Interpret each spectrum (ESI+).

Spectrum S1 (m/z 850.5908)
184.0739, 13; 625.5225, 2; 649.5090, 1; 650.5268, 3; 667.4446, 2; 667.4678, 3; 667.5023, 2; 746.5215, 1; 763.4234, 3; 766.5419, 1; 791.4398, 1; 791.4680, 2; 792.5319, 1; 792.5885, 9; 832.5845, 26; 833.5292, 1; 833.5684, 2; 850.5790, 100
Probably PC 40:6;O, C48H84NO9P, as [M+H]+. This scan alone may not settle the call. RT = 5.2 min

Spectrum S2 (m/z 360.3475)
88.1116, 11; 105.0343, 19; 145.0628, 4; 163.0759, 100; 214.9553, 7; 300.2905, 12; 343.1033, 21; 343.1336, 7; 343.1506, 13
Tentative formulas, best first: C21H46NO3+ 0.60. By mass alone: 88.1116 C5H14N+. RT = 5.6 min

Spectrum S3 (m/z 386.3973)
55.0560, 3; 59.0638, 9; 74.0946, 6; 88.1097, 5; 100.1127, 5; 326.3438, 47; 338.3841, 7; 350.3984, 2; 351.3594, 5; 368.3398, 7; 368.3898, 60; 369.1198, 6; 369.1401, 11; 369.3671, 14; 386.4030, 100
Tentative formulas, best first: C24H52NO2+ 0.90. Top candidate: [M+H]+ of C24H51NO2. By mass alone: 100.1127 C6H14N+. RT = 5.1 min

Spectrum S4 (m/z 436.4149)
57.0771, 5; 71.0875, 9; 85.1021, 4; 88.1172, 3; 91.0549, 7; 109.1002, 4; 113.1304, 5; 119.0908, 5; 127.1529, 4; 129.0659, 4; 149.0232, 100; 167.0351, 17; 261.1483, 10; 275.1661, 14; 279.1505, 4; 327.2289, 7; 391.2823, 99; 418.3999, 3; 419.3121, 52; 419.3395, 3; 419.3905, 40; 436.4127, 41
Losses from the precursor: NH3 to 419.3905. By mass alone: 91.0549 C7H7+. RT = 4.9 min

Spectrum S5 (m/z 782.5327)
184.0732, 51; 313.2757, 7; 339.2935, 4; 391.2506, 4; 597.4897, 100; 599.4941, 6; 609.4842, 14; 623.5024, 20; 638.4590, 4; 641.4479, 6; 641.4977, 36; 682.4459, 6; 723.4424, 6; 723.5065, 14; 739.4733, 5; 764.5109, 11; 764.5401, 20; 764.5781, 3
Ion formula probably C43H77NO9P+. RT = 5.1 min

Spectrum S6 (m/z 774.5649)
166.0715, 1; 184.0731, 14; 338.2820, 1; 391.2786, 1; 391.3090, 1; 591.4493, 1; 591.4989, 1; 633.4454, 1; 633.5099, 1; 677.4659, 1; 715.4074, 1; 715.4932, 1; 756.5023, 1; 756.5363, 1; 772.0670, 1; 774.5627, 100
Probably PC 34:2;O, C42H80NO9P, as [M+H]+. RT = 5.0 min

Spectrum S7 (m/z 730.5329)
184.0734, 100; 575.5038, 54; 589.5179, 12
Ion formula probably C40H77NO8P+. This scan alone may not settle the call. RT = 6.5 min

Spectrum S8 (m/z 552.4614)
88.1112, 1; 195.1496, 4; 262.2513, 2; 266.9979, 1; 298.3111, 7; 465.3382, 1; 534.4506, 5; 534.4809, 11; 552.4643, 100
Ion formula probably C33H62NO5+. RT = 4.9 min

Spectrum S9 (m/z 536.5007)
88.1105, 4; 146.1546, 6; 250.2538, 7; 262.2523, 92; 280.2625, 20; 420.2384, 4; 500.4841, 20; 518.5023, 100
The ion is C34H66NO3+. Likely class: Fatty Acyls. RT = 5.1 min

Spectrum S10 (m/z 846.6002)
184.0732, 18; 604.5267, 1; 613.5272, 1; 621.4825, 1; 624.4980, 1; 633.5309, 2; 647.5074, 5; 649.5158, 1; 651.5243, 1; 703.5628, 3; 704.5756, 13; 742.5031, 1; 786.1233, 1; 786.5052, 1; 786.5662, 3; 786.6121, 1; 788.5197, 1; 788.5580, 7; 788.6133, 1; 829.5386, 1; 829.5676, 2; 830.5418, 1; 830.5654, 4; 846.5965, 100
Ion formula probably C49H85NO8P+. RT = 5.8 min

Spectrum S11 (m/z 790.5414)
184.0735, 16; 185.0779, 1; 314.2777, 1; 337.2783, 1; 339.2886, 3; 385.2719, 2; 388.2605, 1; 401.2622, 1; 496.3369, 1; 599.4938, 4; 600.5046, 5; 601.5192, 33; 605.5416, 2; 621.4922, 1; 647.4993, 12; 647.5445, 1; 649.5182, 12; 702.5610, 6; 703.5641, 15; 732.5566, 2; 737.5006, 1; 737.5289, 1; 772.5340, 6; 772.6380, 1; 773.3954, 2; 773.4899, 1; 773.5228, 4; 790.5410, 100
Ion formula probably C45H77NO8P+. This scan alone may not settle the call. RT = 5.3 min

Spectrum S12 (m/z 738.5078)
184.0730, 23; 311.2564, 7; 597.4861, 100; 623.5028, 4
The ion is C41H73NO8P+. RT = 5.7 min

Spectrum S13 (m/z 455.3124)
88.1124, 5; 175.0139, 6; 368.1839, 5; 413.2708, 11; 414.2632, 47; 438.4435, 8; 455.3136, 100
Ion formula probably C27H44NaO4+. Another ion of the same compound would help confirm this. RT = 5.1 min

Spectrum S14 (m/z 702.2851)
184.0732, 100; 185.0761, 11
Tentative formulas, best first: C37H43F3NO9+ 0.81. Top candidate: [M+H]+ of C37H42F3NO9. RT = 5.8 min

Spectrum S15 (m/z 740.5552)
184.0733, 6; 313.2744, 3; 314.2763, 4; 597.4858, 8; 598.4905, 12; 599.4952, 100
Ion formula probably C42H79NO7P+. This scan alone may not settle the call. RT = 5.9 min

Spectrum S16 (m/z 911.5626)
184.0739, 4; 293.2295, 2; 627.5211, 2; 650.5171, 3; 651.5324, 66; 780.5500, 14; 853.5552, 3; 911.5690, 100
A weak lead: PI 40:6, C49H83O13P, [M+H]+. Another ion of the same compound would help confirm this. RT = 5.7 min

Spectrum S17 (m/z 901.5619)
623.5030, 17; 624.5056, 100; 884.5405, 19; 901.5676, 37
Ion formula probably C47H83NO13P+. What was isolated is the M+1 isotope of that ion. RT = 5.0 min

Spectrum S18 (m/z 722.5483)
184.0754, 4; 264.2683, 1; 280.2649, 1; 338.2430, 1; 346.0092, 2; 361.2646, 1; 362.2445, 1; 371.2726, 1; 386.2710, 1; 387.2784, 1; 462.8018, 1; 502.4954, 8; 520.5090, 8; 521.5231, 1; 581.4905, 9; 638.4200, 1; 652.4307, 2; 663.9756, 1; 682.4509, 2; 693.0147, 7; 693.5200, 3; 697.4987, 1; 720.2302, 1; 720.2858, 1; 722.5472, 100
Ion formula probably C40H78NNaO6P+. Another ion of the same compound would help confirm this. RT = 5.9 min

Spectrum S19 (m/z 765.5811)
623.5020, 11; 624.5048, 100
Ion formula probably C42H83N2NaO6P+. Another ion of the same compound would help confirm this. RT = 6.3 min

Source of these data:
Run type: pooled QC
Title: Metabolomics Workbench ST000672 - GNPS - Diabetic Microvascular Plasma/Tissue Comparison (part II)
